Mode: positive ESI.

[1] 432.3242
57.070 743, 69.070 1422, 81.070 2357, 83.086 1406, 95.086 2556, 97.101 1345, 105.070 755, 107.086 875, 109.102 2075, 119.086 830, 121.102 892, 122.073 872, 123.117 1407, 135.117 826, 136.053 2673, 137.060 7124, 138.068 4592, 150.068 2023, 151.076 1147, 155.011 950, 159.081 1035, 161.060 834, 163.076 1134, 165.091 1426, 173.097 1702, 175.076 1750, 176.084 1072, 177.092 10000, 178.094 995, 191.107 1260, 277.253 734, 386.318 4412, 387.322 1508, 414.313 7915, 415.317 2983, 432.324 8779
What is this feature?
Losses from the precursor: H2O to 414.313, CH2O2 to 386.318. Tentative formulas, best first: C23H47NO4P+ 0.52; C25H42N3O3+ 0.32. If right, neutral C23H46NO4P, [M+H]+. If C23H47NO4P+: assigned ions: 414.313 C23H45NO3P+, 277.253 C19H33O+, 173.097 C12H13O+, 159.081 C11H11O+, 135.117 C10H15+, 123.117 C9H15+, 119.086 C9H11+, 109.102 C8H13+, 107.086 C8H11+, 105.070 C8H9+, 97.101 C7H13+, 95.086 C7H11+, 83.086 C6H11+, 81.070 C6H9+, 69.070 C5H9+, 57.070 C4H9+. Retention time: 5.7 min.

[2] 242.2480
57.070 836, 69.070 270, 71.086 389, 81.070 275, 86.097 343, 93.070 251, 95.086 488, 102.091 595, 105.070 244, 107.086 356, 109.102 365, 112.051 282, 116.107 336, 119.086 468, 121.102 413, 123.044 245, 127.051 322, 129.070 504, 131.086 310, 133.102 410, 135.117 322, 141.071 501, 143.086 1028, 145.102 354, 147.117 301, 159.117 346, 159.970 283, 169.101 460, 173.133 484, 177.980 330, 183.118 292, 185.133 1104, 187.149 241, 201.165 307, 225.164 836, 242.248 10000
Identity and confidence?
By mass alone: 116.107 C6H14NO+, 102.091 C5H12NO+, 86.097 C5H12N+, 71.086 C5H11+, 69.070 C5H9+, 57.070 C4H9+. Retention time: 5.5 min.

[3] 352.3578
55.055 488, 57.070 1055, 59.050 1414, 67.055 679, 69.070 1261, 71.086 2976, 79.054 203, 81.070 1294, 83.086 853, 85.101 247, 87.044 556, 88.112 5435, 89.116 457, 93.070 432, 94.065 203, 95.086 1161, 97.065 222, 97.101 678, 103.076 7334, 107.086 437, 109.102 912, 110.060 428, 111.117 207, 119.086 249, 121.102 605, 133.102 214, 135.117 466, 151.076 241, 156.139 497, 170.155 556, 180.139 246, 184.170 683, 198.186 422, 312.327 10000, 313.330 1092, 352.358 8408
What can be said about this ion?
[M+H]+ of C23H45NO; a weak lead is amylamine-C18:1, CCCCCCCCC=CCCCCCCCC(=O)NCCCCC or something close to it. Retention time: 6.0 min.
Peak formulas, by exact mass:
  55.055 C4H7+
  57.070 C4H9+
  59.050 C3H7O+
  67.055 C5H7+
  69.070 C5H9+
  71.086 C5H11+
  81.070 C6H9+
  83.086 C6H11+
  88.112 C5H14N+
  93.070 C7H9+
  95.086 C7H11+
  97.101 C7H13+
  107.086 C8H11+
  109.102 C8H13+
  135.117 C10H15+
  156.139 C9H18NO+ (C14H28 lost)
  170.155 C10H20NO+ (C13H26 lost)
  184.170 C11H22NO+ (C12H24 lost)
  198.186 C12H24NO+ (C11H22 lost)
  312.327 C20H42NO+ (C3H4 lost)
  352.358 C23H46NO+ precursor

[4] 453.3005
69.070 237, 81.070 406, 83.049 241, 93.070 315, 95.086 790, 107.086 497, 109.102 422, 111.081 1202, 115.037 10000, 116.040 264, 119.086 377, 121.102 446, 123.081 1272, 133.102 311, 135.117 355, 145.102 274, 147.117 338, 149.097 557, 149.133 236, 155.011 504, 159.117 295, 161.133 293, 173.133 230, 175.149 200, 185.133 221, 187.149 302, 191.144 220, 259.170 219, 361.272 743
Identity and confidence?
Ion formula C29H41O4+; adduct and structure open. A better scan would help confirm this. Retention time: 5.2 min.

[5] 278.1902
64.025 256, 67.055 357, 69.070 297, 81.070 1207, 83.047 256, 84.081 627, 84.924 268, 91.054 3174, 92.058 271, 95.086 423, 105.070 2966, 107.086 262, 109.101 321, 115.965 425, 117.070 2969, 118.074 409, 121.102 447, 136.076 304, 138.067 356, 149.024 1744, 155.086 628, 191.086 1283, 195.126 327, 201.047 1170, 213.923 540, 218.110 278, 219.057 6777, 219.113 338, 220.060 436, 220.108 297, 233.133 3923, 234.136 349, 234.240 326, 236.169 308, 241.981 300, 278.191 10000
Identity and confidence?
Ion formula C20H24N+; adduct and structure open. Retention time: 7.1 min.
Peak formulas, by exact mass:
  67.055 C5H7+
  69.070 C5H9+
  81.070 C6H9+ (C14H15N lost)
  84.081 C5H10N+ (C15H14 lost)
  91.054 C7H7+ (C13H17N lost)
  95.086 C7H11+ (C13H13N lost)
  105.070 C8H9+ (C12H15N lost)
  109.101 C8H13+ (C12H11N lost)
  117.070 C9H9+ (C11H15N lost)
  155.086 C12H11+ (C8H13N lost)
  191.086 C15H11+ (C5H13N lost)
  233.133 C18H17+ (C2H7N lost)
  278.191 C20H24N+ precursor

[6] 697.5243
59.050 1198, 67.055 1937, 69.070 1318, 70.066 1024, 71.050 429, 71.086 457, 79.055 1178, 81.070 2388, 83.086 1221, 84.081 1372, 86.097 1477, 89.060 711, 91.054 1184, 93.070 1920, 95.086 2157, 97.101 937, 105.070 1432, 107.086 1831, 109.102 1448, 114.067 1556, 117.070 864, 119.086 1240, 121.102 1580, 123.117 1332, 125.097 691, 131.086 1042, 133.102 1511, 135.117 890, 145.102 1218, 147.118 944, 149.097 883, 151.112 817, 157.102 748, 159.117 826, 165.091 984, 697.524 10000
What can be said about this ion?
By mass alone: 159.117 C12H15+, 157.102 C12H13+, 151.112 C10H15O+, 149.097 C10H13O+, 147.118 C11H15+, 145.102 C11H13+, 135.117 C10H15+, 133.102 C10H13+, 131.086 C10H11+, 125.097 C8H13O+, 123.117 C9H15+, 119.086 C9H11+, 117.070 C9H9+, 114.067 C4H8N3O+, 109.102 C8H13+, 107.086 C8H11+, 105.070 C8H9+, 97.101 C7H13+, 95.086 C7H11+, 93.070 C7H9+, 91.054 C7H7+, 89.060 C4H9O2+, 86.097 C5H12N+, 84.081 C5H10N+, 83.086 C6H11+, 81.070 C6H9+, 79.055 C6H7+, 71.086 C5H11+, 71.050 C4H7O+, 70.066 C4H8N+, 69.070 C5H9+, 67.055 C5H7+, 59.050 C3H7O+. Tentative formulas, best first: C36H69N6O7+ 0.17. Retention time: 5.4 min.

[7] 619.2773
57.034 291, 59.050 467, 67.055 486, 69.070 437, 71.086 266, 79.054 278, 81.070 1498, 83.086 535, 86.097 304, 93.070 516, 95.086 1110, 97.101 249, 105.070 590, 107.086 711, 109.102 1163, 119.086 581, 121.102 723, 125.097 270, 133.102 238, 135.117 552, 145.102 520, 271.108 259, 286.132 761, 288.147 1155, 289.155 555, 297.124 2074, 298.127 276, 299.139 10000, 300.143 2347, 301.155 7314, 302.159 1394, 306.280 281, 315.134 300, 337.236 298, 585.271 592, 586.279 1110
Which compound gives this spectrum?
Ion formula probably C33H39N4O8+. Retention time: 6.0 min.
Peak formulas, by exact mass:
  59.050 C3H7O+
  67.055 C5H7+
  69.070 C5H9+
  81.070 C6H9+
  83.086 C6H11+
  93.070 C7H9+
  95.086 C7H11+
  105.070 C8H9+
  107.086 C8H11+
  109.102 C8H13+
  119.086 C9H11+
  135.117 C10H15+
  145.102 C11H13+
  288.147 C16H20N2O3+•
  289.155 C16H21N2O3+
  297.124 C17H17N2O3+
  299.139 C17H19N2O3+
  301.155 C17H21N2O3+

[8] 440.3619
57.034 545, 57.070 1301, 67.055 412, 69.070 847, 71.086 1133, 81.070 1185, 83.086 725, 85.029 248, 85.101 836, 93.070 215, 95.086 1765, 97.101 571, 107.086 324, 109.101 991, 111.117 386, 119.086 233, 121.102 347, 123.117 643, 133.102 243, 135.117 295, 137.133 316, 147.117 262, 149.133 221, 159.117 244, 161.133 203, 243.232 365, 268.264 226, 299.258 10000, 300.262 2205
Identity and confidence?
By mass alone: 123.117 C9H15+, 109.101 C8H13+, 97.101 C7H13+, 95.086 C7H11+, 85.101 C6H13+, 83.086 C6H11+, 81.070 C6H9+, 71.086 C5H11+, 69.070 C5H9+, 57.070 C4H9+, 57.034 C3H5O+. Retention time: 4.9 min.

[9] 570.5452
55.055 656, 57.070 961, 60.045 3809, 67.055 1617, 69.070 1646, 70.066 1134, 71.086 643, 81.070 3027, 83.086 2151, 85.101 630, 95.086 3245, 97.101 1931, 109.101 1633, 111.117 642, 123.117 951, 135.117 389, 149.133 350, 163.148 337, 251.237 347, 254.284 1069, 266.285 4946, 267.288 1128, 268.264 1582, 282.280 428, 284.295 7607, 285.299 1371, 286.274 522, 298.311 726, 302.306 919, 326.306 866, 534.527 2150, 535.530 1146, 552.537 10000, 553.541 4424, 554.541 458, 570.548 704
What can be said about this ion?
Tentatively the lipid Cer 35:0;O3 (C35H71NO4, [M+H]+). Retention time: 7.5 min.
Peak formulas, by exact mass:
  55.055 C4H7+
  57.070 C4H9+
  60.045 C2H6NO+
  67.055 C5H7+
  69.070 C5H9+
  70.066 C4H8N+
  71.086 C5H11+
  81.070 C6H9+
  83.086 C6H11+
  85.101 C6H13+
  95.086 C7H11+
  97.101 C7H13+
  109.101 C8H13+
  111.117 C8H15+
  123.117 C9H15+
  254.284 C17H36N+
  266.285 C18H36N+
  268.264 C17H34NO+
  282.280 C18H36NO+
  284.295 C18H38NO+
  286.274 C17H36NO2+
  298.311 C19H40NO+
  302.306 C18H40NO2+
  326.306 C20H40NO2+
  534.527 C35H68NO2+ (2 H2O lost)
  552.537 C35H70NO3+ (H2O lost)
  570.548 C35H72NO4+ precursor

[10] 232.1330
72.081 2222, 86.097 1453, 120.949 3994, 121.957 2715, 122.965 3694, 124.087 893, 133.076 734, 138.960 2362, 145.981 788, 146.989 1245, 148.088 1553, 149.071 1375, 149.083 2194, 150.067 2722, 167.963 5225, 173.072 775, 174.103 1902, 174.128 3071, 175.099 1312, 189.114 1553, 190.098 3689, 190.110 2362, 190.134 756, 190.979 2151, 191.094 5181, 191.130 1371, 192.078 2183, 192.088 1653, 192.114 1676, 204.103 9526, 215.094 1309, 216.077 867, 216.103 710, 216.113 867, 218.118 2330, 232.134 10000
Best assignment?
Ion C14H18NO2+, likely [M+H]+ of C14H17NO2; structure open. Retention time: 6.6 min.

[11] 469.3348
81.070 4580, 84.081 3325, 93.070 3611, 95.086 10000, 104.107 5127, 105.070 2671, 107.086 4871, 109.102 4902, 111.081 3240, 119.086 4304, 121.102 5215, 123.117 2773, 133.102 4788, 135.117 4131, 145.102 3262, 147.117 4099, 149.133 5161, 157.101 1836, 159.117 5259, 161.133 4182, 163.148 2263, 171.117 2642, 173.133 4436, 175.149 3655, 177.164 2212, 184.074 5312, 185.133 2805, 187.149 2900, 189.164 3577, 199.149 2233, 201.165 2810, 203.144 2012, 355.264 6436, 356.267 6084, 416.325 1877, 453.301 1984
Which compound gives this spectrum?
By mass alone: 173.133 C13H17+, 171.117 C13H15+, 163.148 C12H19+, 161.133 C12H17+, 159.117 C12H15+, 157.101 C12H13+, 149.133 C11H17+, 147.117 C11H15+, 145.102 C11H13+, 135.117 C10H15+, 133.102 C10H13+, 123.117 C9H15+, 119.086 C9H11+, 111.081 C7H11O+, 109.102 C8H13+, 107.086 C8H11+, 105.070 C8H9+, 104.107 C5H14NO+, 95.086 C7H11+, 93.070 C7H9+, 84.081 C5H10N+, 81.070 C6H9+. Retention time: 4.9 min.

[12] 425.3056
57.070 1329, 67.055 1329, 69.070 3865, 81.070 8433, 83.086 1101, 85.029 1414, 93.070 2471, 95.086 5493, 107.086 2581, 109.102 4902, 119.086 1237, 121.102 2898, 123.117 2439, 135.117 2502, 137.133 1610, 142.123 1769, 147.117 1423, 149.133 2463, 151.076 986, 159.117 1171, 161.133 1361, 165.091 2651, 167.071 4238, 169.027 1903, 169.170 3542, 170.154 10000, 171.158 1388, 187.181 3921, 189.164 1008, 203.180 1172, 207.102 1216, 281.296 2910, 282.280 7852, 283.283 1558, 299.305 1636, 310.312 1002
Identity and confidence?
Ion formula C28H41O3+; adduct and structure open. A better scan would help confirm this. Retention time: 6.0 min.
Peak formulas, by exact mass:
  57.070 C4H9+
  67.055 C5H7+
  69.070 C5H9+
  81.070 C6H9+
  83.086 C6H11+
  85.029 C4H5O2+
  93.070 C7H9+
  95.086 C7H11+
  107.086 C8H11+
  109.102 C8H13+
  119.086 C9H11+
  123.117 C9H15+
  135.117 C10H15+
  137.133 C10H17+
  147.117 C11H15+
  149.133 C11H17+
  151.076 C9H11O2+
  159.117 C12H15+
  161.133 C12H17+
  165.091 C10H13O2+
  167.071 C9H11O3+
  189.164 C14H21+
  203.180 C15H23+
  207.102 C12H15O3+

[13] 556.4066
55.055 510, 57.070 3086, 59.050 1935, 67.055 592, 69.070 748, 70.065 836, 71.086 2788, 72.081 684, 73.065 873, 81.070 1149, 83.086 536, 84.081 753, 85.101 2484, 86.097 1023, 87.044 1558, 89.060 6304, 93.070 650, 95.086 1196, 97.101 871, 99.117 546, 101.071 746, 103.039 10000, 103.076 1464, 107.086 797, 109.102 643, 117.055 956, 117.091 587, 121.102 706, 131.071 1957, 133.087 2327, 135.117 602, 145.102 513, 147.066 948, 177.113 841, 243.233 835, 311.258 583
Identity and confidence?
Likely CCCCCCCCCCCOCCOCCOCCOCCOCCOCCOCCOCC(=O)O or a close isomer (C27H54O10, [M+NH4]+). Likely class: Carboxylic acids and derivatives. Retention time: 5.3 min.
Chance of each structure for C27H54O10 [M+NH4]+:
  CCCCCCCCCCCOCCOCCOCCOCCOCCOCCOCCOCC(=O)O, p=72%
  not listed, p=28%
Peak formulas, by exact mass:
  55.055 C4H7+
  57.070 C4H9+
  59.050 C3H7O+
  67.055 C5H7+
  69.070 C5H9+
  71.086 C5H11+
  73.065 C4H9O+
  81.070 C6H9+
  83.086 C6H11+
  85.101 C6H13+
  87.044 C4H7O2+
  89.060 C4H9O2+
  93.070 C7H9+
  95.086 C7H11+
  97.101 C7H13+
  99.117 C7H15+
  103.039 C4H7O3+
  103.076 C5H11O2+
  107.086 C8H11+
  109.102 C8H13+
  117.055 C5H9O3+
  117.091 C6H13O2+
  131.071 C6H11O3+
  133.087 C6H13O3+
  135.117 C10H15+
  145.102 C11H13+
  147.066 C6H11O4+
  177.113 C8H17O4+
  243.233 C15H31O2+

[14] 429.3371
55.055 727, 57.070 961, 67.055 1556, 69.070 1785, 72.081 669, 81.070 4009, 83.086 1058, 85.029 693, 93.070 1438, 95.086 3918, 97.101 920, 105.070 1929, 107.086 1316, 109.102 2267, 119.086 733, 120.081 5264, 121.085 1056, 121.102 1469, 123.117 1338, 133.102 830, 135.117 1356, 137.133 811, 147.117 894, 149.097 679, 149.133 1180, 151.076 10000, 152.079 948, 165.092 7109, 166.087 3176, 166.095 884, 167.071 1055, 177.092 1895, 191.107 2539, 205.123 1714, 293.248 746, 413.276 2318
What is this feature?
By mass alone: 166.087 C9H12NO2+, 165.092 C10H13O2+, 151.076 C9H11O2+, 149.133 C11H17+, 149.097 C10H13O+, 147.117 C11H15+, 137.133 C10H17+, 135.117 C10H15+, 133.102 C10H13+, 123.117 C9H15+, 120.081 C8H10N+, 119.086 C9H11+, 109.102 C8H13+, 107.086 C8H11+, 105.070 C8H9+, 97.101 C7H13+, 95.086 C7H11+, 93.070 C7H9+, 85.029 C4H5O2+, 83.086 C6H11+, 81.070 C6H9+, 72.081 C4H10N+, 69.070 C5H9+, 67.055 C5H7+, 57.070 C4H9+, 55.055 C4H7+. Retention time: 5.6 min.

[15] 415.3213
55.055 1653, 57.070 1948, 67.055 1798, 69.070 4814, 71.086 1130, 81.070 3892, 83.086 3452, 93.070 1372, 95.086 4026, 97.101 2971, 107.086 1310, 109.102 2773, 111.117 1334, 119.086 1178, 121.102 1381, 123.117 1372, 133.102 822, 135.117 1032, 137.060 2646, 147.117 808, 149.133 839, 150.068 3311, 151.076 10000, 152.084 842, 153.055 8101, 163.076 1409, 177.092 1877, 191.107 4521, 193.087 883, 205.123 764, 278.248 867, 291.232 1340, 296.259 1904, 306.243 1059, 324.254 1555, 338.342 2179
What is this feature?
Tentative formulas, best first: C27H43O3+ 0.89. If C27H43O3+: fragments: 291.232 C19H31O2+, 205.123 C13H17O2+, 193.087 C11H13O3+, 191.107 C12H15O2+, 177.092 C11H13O2+, 163.076 C10H11O2+, 153.055 C8H9O3+, 151.076 C9H11O2+, 149.133 C11H17+, 147.117 C11H15+, 137.060 C8H9O2+, 135.117 C10H15+, 133.102 C10H13+, 123.117 C9H15+, 119.086 C9H11+, 111.117 C8H15+, 109.102 C8H13+, 107.086 C8H11+, 97.101 C7H13+, 95.086 C7H11+, 93.070 C7H9+, 83.086 C6H11+, 81.070 C6H9+, 71.086 C5H11+, 69.070 C5H9+, 67.055 C5H7+, 57.070 C4H9+, 55.055 C4H7+. Retention time: 5.8 min.

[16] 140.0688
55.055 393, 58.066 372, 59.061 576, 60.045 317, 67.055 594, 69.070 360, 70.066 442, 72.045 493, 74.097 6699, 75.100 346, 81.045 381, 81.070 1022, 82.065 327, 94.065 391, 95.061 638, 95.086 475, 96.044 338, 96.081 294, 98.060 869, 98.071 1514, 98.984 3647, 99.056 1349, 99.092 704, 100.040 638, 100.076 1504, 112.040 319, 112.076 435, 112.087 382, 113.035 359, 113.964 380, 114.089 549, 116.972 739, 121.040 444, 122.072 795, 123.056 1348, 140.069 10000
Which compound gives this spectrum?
Ion formula probably C5H11NNaO2+. The call may need more than this one scan. Retention time: 5.1 min.

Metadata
Organism or sample type: Mus musculus
Mass spectrometer: Q-Exactive
Sample metadata: material: feces
Project: assorted dataset
